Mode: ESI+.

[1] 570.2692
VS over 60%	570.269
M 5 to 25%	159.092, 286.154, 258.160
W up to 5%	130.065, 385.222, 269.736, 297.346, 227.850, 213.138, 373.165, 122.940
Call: Fragments with one fitting formula: 159.092 C10H11N2+, 130.065 C9H8N+. Possible markers: 159.092 (tryptophan immonium), 130.065 (indole methylene). No confident formula. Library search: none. Eluted at 0.7 min.

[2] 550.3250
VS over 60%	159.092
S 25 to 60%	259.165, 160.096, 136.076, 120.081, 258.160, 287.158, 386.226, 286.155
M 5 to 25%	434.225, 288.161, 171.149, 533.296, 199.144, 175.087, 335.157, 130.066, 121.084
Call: Fragments with one fitting formula: 159.092 C10H11N2+, 136.076 C8H10NO+, 130.066 C9H8N+, 120.081 C8H10N+. Possible markers: 159.092 (tryptophan immonium), 136.076 (tyrosine immonium), 120.081 (phenylalanine immonium). No confident formula. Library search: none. Eluted at 0.7 min.

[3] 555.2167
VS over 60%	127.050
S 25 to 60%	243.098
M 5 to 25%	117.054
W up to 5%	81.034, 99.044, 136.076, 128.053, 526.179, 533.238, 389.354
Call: Fragments with one fitting formula: 127.050 C5H7N2O2+, 117.054 C5H9O3+. No confident formula. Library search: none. Eluted at 0.8 min.

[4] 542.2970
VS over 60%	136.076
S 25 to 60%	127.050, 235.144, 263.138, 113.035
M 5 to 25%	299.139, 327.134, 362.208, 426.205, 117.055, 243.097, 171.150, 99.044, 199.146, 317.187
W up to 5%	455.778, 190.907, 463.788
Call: Tentative composition C28H40N5O6+. Eluted at 0.8 min.
Assigned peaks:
  m/z 99.044 C5H7O2+
  m/z 113.035 C4H5N2O2+
  m/z 117.055 C5H9O3+
  m/z 127.050 C5H7N2O2+
  m/z 136.076 C8H10NO+
  m/z 171.150 C9H19N2O+
  m/z 235.144 C13H19N2O2+
  m/z 243.097 C10H15N2O5+
  m/z 263.138 C14H19N2O3+
  m/z 299.139 C17H19N2O3+
  m/z 327.134 C18H19N2O4+
  m/z 362.208 C19H28N3O4+

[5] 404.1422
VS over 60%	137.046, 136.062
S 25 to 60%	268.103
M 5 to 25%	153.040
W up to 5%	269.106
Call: Fragments with one fitting formula: 137.046 C5H5N4O+, 136.062 C5H6N5+. Possible markers: 136.062 (protonated adenine). Candidate ion formulas, none certain: C15H26N5O4S2+, score 0.24; C15H18N9O5+, score 0.23; C14H22N5O9+, score 0.09. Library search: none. Eluted at 1.5 min.

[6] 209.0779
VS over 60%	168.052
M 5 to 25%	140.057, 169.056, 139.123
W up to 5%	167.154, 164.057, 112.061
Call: Tentative composition C7H9N6O2+. This ion alone may not settle the call. Eluted at 2.6 min.
Assigned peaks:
  m/z 168.052 C5H6N5O2+

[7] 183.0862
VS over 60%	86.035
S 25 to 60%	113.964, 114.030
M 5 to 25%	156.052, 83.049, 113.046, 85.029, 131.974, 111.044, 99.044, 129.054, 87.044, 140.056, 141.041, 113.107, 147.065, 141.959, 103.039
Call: Ion formula C6H15O6+; adduct and structure open. Eluted at 2.6 min.

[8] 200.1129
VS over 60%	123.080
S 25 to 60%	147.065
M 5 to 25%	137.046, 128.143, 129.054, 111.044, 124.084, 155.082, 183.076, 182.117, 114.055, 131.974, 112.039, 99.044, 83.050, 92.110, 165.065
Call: Ion formula C6H18NO6+; adduct and structure open. Some main peaks are unassigned, so the spectrum may be mixed. Eluted at 2.7 min.

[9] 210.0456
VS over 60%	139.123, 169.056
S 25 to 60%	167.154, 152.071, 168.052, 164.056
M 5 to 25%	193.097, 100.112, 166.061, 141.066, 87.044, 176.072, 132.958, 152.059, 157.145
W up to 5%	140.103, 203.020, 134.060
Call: Fragments with one fitting formula: 164.056 C6H6N5O+. No confident formula. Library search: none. Eluted at 2.8 min.

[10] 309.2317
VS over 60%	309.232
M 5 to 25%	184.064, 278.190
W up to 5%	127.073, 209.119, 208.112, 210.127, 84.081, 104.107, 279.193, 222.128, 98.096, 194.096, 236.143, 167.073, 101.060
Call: Mass differences fit CH5N to 278.190. Fragments with one fitting formula: 104.107 C5H14NO+, 101.060 C5H9O2+, 98.096 C6H12N+, 84.081 C5H10N+. Possible markers: 104.107 (choline), 84.081 (lysine or pipecolate immonium). No confident formula. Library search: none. Eluted at 3.3 min.

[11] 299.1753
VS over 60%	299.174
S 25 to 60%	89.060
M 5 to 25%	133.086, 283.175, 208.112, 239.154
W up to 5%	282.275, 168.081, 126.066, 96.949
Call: Mass differences fit C2H4O2 to 239.154, C3H9NO2 to 208.112. Fragments with one fitting formula: 89.060 C4H9O2+. Possible markers: 89.060 (polyethylene glycol unit). No confident formula. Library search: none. Eluted at 3.7 min.

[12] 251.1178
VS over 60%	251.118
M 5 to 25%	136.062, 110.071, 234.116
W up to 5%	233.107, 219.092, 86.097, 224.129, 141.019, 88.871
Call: Mass differences fit H2O to 233.107, CH4O to 219.092. Fragments with one fitting formula: 86.097 C5H12N+. No confident formula. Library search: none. Eluted at 4.1 min.

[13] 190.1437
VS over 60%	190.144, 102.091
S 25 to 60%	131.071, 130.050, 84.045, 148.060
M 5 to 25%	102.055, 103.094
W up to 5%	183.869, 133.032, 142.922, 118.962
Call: Ion C9H20NO3+, likely [M+H]+ of C9H19NO3; structure open. Eluted at 4.3 min.
Assigned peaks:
  m/z 84.045 C4H6NO+
  m/z 102.055 C4H8NO2+
  m/z 102.091 C5H12NO+
  m/z 131.071 C6H11O3+
  m/z 190.144 C9H20NO3+ (precursor)

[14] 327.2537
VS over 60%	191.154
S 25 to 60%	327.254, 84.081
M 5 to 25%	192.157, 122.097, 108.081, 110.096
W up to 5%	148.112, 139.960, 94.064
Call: Candidate ion formulas, none certain: C20H31N4+, score 0.55. If C20H31N4+: peaks explained: 191.154 C12H19N2+, 122.097 C8H12N+, 110.096 C7H12N+, 108.081 C7H10N+, 84.081 C5H10N+. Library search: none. Eluted at 4.5 min.

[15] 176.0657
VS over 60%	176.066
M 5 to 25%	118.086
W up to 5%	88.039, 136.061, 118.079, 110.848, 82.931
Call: Fragments with one fitting formula: 88.039 C3H6NO2+. No confident formula. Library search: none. Eluted at 4.5 min.

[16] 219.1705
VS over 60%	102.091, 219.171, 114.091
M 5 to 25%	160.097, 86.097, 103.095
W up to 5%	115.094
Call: Tentative composition C10H23N2O3+. Eluted at 4.8 min.
Assigned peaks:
  m/z 86.097 C5H12N+
  m/z 102.091 C5H12NO+
  m/z 114.091 C6H12NO+
  m/z 160.097 C7H14NO3+
  m/z 219.171 C10H23N2O3+ (precursor)

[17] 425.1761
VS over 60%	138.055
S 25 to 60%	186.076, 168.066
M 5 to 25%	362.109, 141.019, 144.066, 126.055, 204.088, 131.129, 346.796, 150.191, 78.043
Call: Tentative composition C16H29N2O11+. Eluted at 4.8 min.
Assigned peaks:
  m/z 126.055 C6H8NO2+
  m/z 138.055 C7H8NO2+
  m/z 141.019 C6H5O4+
  m/z 144.066 C6H10NO3+
  m/z 168.066 C8H10NO3+
  m/z 186.076 C8H12NO4+
  m/z 362.109 C14H20NO10+

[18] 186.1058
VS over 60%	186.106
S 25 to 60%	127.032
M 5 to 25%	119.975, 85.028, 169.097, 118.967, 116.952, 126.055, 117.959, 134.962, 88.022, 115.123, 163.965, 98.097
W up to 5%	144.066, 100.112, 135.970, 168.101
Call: Ion formula C8H16N3S+; adduct and structure open. Possibly formed in the source. Eluted at 5.3 min.

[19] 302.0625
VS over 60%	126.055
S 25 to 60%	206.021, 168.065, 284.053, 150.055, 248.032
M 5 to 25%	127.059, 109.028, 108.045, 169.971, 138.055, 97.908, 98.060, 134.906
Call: Tentatively N-Acetyl-D-Glucosamine 6-Phosphate, CC(=O)NC1C(O)OC(COP(=O)(O)O)C(O)C1O (C8H16NO9P, [M+H]+). Class: Organooxygen compounds. Eluted at 5.3 min.
Candidates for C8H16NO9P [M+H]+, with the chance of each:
  N-Acetyl-D-Glucosamine 6-Phosphate, CC(=O)NC1C(O)OC(COP(=O)(O)O)C(O)C1O (68%)
  CC(=O)NC(C=O)C(O)C(O)C(O)COP(=O)(O)O (3%)
  other (29%)
Assigned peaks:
  m/z 98.060 C5H8NO+
  m/z 108.045 C6H6NO+
  m/z 109.028 C6H5O2+
  m/z 126.055 C6H8NO2+
  m/z 138.055 C7H8NO2+
  m/z 150.055 C8H8NO2+
  m/z 206.021 C6H9NO5P+
  m/z 248.032 C8H11NO6P+
  m/z 284.053 C8H15NO8P+

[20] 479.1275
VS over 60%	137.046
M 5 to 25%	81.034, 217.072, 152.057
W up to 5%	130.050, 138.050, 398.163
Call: Fragments with one fitting formula: 137.046 C5H5N4O+, 81.034 C5H5O+. No confident formula. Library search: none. Eluted at 5.3 min.

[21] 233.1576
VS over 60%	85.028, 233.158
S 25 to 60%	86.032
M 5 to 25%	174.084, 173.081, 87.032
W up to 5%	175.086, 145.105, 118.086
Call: Ion formula C11H22NO4+; adduct and structure open. What was isolated is the M+1 isotope of that ion. Eluted at 5.5 min.

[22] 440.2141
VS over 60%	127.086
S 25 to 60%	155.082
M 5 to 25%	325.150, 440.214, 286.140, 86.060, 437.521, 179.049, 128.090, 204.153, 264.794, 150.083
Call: Tentatively NCC(=O)N1CCCC1C(=O)N1CC(O)CC1C(=O)NCC(=O)N1CCCC1C(=O)O or a related isomer (C19H29N5O7, [M+H]+). Eluted at 6.5 min.
Candidates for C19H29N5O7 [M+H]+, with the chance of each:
  NCC(=O)N1CCCC1C(=O)N1CC(O)CC1C(=O)NCC(=O)N1CCCC1C(=O)O (68%)
  other (32%)
Assigned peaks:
  m/z 86.060 C4H8NO+
  m/z 127.086 C6H11N2O+
  m/z 155.082 C7H11N2O2+
  m/z 179.049 C13H7O+
  m/z 286.140 C12H20N3O5+
  m/z 325.150 C14H21N4O5+
  m/z 440.214 C19H30N5O7+ (precursor)

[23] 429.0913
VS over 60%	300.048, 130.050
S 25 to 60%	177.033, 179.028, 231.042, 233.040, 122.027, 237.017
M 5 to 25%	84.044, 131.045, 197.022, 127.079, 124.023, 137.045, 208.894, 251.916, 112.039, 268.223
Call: Mass differences fit C5H7NO3 to 300.048. Fragments with one fitting formula: 130.050 C5H8NO3+, 112.039 C5H6NO2+, 84.044 C4H6NO+. No confident formula. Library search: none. Eluted at 6.5 min.

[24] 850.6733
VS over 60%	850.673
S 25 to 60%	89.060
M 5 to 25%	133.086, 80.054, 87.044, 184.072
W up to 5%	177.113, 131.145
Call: Probably HexCer 42:1;O3, C48H93NO9, as [M+Na]+. This ion alone may not settle the call. Eluted at 12.7 min.
Assigned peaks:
  m/z 87.044 C4H7O2+
  m/z 184.072 C9H12O4+•
  m/z 850.673 C48H93NNaO9+ (precursor)

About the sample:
Organism or sample type: Homo sapiens
Acquired on: Q Exactive
Preparation in this study: Methanol sputum extracts re-extracted with water/methanol 4:1, centrifuged; Vanquish UHPLC, Kinetex HILIC column, Q Exactive, positive mode, DDA MS/MS.
Clinical group: cystic fibrosis
Material: sputum
Method: HILIC positive DDA Q Exactive
Extract: methanol, then water/methanol 4:1
Treatment: tobramycin
Aspergillus reads: present
Study: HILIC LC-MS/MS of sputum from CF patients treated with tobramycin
Tags: Cystic fibrosis, HILIC, Sputum
MassIVE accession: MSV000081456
